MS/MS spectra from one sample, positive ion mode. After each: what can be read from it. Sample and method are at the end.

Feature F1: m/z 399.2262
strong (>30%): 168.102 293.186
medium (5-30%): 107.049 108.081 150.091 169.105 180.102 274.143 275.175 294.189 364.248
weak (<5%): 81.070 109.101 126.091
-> Likely formula C23H30N2O4 ([M+H]+, ion C23H31N2O4+). Eluted at 3.7 min.
Peak assignments: 293.186 = C16H25N2O3+ (C7H6O lost); 275.175 = C16H23N2O2+ (C7H8O2 lost); 274.143 = C16H20NO3+ (C7H11NO lost); 180.102 = C10H14NO2+; 168.102 = C9H14NO2+; 150.091 = C9H12NO+; 126.091 = C7H12NO+; 109.101 = C8H13+; 108.081 = C7H10N+; 107.049 = C7H7O+; 81.070 = C6H9+

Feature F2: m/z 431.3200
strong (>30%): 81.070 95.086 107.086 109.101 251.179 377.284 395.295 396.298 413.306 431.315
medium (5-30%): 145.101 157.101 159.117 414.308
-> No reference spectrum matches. Formula: undetermined. Fragments with one fitting formula: 159.117 C12H15+, 157.101 C12H13+, 145.101 C11H13+, 109.101 C8H13+, 107.086 C8H11+, 95.086 C7H11+, 81.070 C6H9+. Eluted at 2.8 min.

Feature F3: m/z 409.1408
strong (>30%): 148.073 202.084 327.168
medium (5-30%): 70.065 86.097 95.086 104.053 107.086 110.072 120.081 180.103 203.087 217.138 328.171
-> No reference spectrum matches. Formula: undetermined. Fragments with one fitting formula: 120.081 C8H10N+, 107.086 C8H11+, 95.086 C7H11+, 86.097 C5H12N+, 70.065 C4H8N+. Commonly read as 120.081 (phenylalanine immonium), 86.097 (leucine or isoleucine immonium), though other structures fit. Eluted at 2.8 min.

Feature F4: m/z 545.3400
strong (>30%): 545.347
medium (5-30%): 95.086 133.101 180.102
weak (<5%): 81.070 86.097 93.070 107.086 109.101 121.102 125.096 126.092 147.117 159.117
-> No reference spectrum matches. Formula: undetermined. Fragments with one fitting formula: 159.117 C12H15+, 147.117 C11H15+, 133.101 C10H13+, 126.092 C7H12NO+, 125.096 C8H13O+, 121.102 C9H13+, 109.101 C8H13+, 107.086 C8H11+, 95.086 C7H11+, 93.070 C7H9+, 86.097 C5H12N+, 81.070 C6H9+. Commonly read as 86.097 (leucine or isoleucine immonium), though other structures fit. Eluted at 3.5 min.

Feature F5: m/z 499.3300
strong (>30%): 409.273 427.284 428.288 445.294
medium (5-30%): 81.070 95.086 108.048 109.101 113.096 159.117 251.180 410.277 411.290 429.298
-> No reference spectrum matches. Formula: undetermined. Fragments with one fitting formula: 159.117 C12H15+, 109.101 C8H13+, 95.086 C7H11+, 81.070 C6H9+. Eluted at 3.3 min.

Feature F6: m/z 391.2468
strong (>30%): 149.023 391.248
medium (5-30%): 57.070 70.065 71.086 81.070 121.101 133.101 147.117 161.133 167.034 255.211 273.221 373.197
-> Likely formula C23H34O5 ([M+H]+, ion C23H35O5+). Eluted at 3.0 min.
Chance of each structure for C23H34O5 [M+H]+: 36% ALFADOLONE (aDOLONE) ACETATE, BP STANDARD, CC(=O)OCC(=O)C1CCC2C3CCC4CC(O)CCC4(C)C3C(=O)CC12C; 18% CC(=O)OC1CCC2C3CCC4CC5(OC(C)=O)OC5CC4(C)C3CCC12C; 5% CC12CCC(=O)CC1CCC1C2CCC2(C)C(OC(=O)CCC(=O)O)CCC12; 3% CC(=O)OC1CC2(C)C(CCC3C4CC=C(C(C)=O)C4(C)CCC32)C(O)C1O; 38% not listed
Peak assignments: 391.248 = C23H35O5+ (precursor); 273.221 = C19H29O+ (C4H6O4 lost); 255.211 = C19H27+ (C4H8O5 lost); 167.034 = C8H7O4+; 161.133 = C12H17+; 149.023 = C8H5O3+; 147.117 = C11H15+; 133.101 = C10H13+; 121.101 = C9H13+; 81.070 = C6H9+; 71.086 = C5H11+; 57.070 = C4H9+

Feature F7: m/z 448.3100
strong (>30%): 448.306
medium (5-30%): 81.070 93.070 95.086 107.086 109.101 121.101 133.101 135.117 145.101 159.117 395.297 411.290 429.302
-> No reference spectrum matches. Formula: undetermined. Fragments with one fitting formula: 159.117 C12H15+, 145.101 C11H13+, 135.117 C10H15+, 133.101 C10H13+, 121.101 C9H13+, 109.101 C8H13+, 107.086 C8H11+, 95.086 C7H11+, 93.070 C7H9+, 81.070 C6H9+. Eluted at 3.3 min.

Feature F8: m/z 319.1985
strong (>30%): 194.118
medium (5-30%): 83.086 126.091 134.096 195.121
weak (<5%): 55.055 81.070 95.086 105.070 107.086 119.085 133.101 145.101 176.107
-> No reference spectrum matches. Formula candidates: C13H27N4O5+, score 0.10. Fragments with one fitting formula: 134.096 C9H12N+, 83.086 C6H11+. Eluted at 2.8 min.

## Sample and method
Sample origin: Rattus norvegicus
Instrument: Q Exactive
Material: feces
Dataset: ONR RatStudy
Tags: Sleep Deprivation
MassIVE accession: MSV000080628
